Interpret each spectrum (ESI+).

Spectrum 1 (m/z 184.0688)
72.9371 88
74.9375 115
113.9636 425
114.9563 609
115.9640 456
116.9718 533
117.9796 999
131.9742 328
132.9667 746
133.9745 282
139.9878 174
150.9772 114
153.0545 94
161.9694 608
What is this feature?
No annotation. RT 0.2 min.

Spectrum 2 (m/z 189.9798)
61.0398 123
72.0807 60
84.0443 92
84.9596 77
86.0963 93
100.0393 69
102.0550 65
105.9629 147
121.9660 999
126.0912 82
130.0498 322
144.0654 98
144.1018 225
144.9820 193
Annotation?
Reads as inorganic or metal-containing ion. A better scan would help confirm this. RT 0.3 min.

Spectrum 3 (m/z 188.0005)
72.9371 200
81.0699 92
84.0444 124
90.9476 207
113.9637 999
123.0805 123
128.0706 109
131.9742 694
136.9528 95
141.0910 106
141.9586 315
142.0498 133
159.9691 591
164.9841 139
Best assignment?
Likely iron adduct ion: FeC5H10NO3+. RT 0.4 min.

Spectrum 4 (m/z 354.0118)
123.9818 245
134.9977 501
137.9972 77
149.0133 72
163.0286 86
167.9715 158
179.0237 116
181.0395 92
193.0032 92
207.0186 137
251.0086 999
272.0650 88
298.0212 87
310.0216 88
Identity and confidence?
Likely iron adduct ion: FeC9H16NO10+. RT 0.4 min.

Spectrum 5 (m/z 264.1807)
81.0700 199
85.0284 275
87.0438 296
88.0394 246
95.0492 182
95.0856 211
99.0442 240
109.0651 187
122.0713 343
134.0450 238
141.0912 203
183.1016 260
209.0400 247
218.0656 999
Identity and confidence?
C12H26NO5+; most likely C12H25NO5 as [M+H]+. No structure assigned. A better scan would help confirm this. RT 0.5 min.
Annotated peaks: 81.0700 = C6H9+ | 85.0284 = C4H5O2+ | 87.0438 = C4H7O2+ | 88.0394 = C3H6NO2+ | 95.0492 = C6H7O+ | 95.0856 = C7H11+ | 99.0442 = C5H7O2+ | 109.0651 = C7H9O+ | 134.0450 = C4H8NO4+ | 141.0912 = C8H13O2+ | 183.1016 = C10H15O3+ (C2H11NO2 lost)

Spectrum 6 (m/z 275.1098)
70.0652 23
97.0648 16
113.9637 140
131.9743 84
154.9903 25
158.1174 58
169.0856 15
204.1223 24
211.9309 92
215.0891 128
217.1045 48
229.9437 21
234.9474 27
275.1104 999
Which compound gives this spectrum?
Neutral losses: C2H4O2 to 215.0891. Fragments with one fitting formula: 97.0648 C6H9O+, 70.0652 C4H8N+. Possible markers: 70.0652 (proline immonium). RT 0.5 min.

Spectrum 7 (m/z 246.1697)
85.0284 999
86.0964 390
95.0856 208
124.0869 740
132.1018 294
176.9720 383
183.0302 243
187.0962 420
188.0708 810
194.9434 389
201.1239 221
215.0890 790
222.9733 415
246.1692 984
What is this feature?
Best ion formula, uncertain: C12H24NO4+. RT 0.7 min.

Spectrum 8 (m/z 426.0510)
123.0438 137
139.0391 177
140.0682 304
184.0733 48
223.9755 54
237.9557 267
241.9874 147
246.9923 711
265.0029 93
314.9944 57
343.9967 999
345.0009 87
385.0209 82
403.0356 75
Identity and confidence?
Fragments with one fitting formula: 139.0391 C7H7O3+, 123.0438 C7H7O2+. RT 1.4 min.

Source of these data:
Source given for the study: built environment
Instrument: Q Exactive
Sample: setting: office building; extract: 50% ethanol; material: metal surface swab; method: C18 positive ESI Q Exactive Plus; surface location: door_handle_labOrOffice
Project: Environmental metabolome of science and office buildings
Keywords: built environment
